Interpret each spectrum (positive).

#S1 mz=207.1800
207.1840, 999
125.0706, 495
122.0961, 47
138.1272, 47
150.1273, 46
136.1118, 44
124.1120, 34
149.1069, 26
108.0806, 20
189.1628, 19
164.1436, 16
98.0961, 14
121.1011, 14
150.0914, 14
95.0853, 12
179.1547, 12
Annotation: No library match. No formula scored well. Retention 86.2 min.

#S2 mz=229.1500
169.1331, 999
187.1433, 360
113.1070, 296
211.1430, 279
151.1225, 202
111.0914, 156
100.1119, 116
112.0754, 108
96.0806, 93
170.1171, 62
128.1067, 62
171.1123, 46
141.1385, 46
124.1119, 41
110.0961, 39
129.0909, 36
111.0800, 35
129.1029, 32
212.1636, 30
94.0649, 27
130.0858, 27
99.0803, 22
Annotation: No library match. No formula scored well. Fragments with one fitting formula: 96.0806 C6H10N+. Retention 86.2 min.

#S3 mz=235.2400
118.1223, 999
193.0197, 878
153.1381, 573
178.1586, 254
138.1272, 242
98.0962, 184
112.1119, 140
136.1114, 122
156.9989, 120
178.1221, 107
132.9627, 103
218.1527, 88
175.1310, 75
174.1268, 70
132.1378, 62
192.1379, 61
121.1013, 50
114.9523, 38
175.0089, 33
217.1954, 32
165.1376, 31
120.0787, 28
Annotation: The ion at 118.1223 would be the monomer if this is a proton-bound dimer. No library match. No formula scored well. Retention 86.2 min.

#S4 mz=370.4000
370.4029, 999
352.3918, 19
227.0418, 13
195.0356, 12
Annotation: Tentative composition C24H52NO+. Retention 86.3 min.

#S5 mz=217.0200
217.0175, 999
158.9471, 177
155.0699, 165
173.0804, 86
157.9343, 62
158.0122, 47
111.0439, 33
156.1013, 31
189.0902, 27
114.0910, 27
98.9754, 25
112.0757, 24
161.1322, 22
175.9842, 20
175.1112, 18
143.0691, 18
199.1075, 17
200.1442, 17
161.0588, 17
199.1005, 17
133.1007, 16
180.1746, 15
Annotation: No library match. No formula scored well. Retention 86.3 min.

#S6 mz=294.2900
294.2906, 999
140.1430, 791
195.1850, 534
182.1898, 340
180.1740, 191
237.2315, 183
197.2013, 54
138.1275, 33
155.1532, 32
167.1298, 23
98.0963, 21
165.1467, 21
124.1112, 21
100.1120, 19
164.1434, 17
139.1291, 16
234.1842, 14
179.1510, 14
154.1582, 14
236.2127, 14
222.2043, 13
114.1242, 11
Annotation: C18H36N3+; most likely C18H35N3 as [M+H]+. No structure assigned. Confidence 0.87. Retention 86.3 min.
Fragment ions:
  294.2906: precursor
  237.2315: C15H29N2+
  197.2013: C12H25N2+
  195.1850: C12H23N2+
  182.1898: C12H24N+
  180.1740: C12H22N+
  155.1532: C9H19N2+
  140.1430: C9H18N+
  138.1275: C9H16N+

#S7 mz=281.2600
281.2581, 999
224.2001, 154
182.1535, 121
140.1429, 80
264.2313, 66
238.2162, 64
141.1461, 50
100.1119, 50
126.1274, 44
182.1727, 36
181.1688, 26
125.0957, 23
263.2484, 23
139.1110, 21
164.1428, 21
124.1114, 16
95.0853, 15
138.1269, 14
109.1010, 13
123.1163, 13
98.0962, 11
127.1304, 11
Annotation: C17H33N2O+; most likely C17H32N2O as [M+H]+. No structure assigned. Confidence 0.73. Retention 86.4 min.
Fragment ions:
  281.2581: precursor
  264.2313: C17H30NO+
  263.2484: C17H31N2+
  238.2162: C15H28NO+
  224.2001: C14H26NO+
  182.1535: C11H20NO+
  181.1688: C11H21N2+
  164.1428: C11H18N+
  140.1429: C9H18N+
  139.1110: C9H15O+
  138.1269: C9H16N+
  126.1274: C8H16N+
  125.0957: C8H13O+
  124.1114: C8H14N+
  123.1163: C9H15+
  109.1010: C8H13+
  100.1119: C6H14N+
  98.0962: C6H12N+
  95.0853: C7H11+

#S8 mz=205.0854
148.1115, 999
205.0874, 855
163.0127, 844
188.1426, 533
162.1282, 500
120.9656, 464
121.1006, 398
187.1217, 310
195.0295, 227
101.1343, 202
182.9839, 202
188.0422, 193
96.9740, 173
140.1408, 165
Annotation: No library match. No formula scored well. Retention 86.5 min.

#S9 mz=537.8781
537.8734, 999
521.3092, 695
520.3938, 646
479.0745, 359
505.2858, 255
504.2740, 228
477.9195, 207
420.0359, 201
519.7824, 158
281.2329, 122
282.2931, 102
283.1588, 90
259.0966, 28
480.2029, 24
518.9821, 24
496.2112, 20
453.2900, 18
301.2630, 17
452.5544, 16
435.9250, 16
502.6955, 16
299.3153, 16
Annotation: Reads as inorganic or metal-containing ion. A better scan would help confirm this. Confidence 0.78. Retention 86.6 min.

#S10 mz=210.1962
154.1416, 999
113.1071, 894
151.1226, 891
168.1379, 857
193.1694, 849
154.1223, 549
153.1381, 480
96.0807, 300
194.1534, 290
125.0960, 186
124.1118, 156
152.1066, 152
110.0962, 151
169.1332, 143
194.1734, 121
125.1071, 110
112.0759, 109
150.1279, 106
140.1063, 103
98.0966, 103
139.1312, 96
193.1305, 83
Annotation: C12H24N3+; most likely C12H23N3 as [M+H]+. No structure assigned. A better scan would help confirm this. Confidence 0.79. Retention 86.6 min.
Fragment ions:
  193.1694: C12H21N2+
  153.1381: C9H17N2+
  151.1226: C9H15N2+
  150.1279: C10H16N+
  125.1071: C7H13N2+
  124.1118: C8H14N+
  113.1071: C6H13N2+
  110.0962: C7H12N+
  98.0966: C6H12N+
  96.0807: C6H10N+

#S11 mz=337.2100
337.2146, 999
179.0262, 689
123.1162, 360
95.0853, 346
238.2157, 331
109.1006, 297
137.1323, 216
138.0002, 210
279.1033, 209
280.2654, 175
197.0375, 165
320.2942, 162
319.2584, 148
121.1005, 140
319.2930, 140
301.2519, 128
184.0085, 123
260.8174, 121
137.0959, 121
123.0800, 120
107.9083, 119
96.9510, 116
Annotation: Tentative composition C18H29N2O4+. The call may need more than this one scan. Retention 86.7 min.

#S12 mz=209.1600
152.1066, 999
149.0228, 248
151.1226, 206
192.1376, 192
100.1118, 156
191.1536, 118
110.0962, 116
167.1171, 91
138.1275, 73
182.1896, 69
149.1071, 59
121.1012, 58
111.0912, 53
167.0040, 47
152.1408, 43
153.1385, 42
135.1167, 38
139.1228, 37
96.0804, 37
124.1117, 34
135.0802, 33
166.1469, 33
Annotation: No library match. No formula scored well. Retention 86.7 min.

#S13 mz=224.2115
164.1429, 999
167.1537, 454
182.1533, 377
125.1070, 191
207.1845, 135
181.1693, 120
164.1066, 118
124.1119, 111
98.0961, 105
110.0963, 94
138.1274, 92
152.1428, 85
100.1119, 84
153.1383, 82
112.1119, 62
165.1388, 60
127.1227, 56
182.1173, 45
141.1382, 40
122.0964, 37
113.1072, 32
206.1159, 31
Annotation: C13H26N3+; most likely C13H25N3 as [M+H]+. No structure assigned. Confidence 0.87. Retention 86.8 min.
Fragment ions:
  207.1845: C13H23N2+
  181.1693: C11H21N2+
  167.1537: C10H19N2+
  165.1388: C10H17N2+
  164.1429: C11H18N+
  153.1383: C9H17N2+
  152.1428: C10H18N+
  138.1274: C9H16N+
  127.1227: C7H15N2+
  125.1070: C7H13N2+
  124.1119: C8H14N+
  112.1119: C7H14N+
  110.0963: C7H12N+
  100.1119: C6H14N+
  98.0961: C6H12N+
Candidates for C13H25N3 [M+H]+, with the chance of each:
  CC(C)C1N2CC3(C)CN1CC(C)(C2)C3N: 0.11
  other: 0.89

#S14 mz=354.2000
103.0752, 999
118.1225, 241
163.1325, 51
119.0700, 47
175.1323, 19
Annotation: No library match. Tentative formulas, best first: C17H28N3O5+, score 0.49. Fragments with one fitting formula: 163.1325 C8H19O3+, 118.1225 C6H16NO+. Retention 86.9 min.

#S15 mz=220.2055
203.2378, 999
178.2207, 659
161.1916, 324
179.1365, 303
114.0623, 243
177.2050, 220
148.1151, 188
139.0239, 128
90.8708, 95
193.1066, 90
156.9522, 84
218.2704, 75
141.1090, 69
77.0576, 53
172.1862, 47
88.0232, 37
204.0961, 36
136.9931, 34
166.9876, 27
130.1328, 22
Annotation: Tentative composition C15H26N+. A better scan would help confirm this. Much of the strong signal is not assigned to this ion. Retention 87.0 min.

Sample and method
Sample origin: Homo sapiens
Acquired on: LTQ Orbitrap Velos
Study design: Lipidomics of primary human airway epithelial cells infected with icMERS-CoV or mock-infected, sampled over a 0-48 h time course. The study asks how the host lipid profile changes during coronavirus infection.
This injection: material: primary human airway epithelial cells; treatment: icMERS-CoV infection; time: 24 h; method: lipidomics LC-MS/MS positive mode, HSS T3 column, LTQ Orbitrap Velos
Data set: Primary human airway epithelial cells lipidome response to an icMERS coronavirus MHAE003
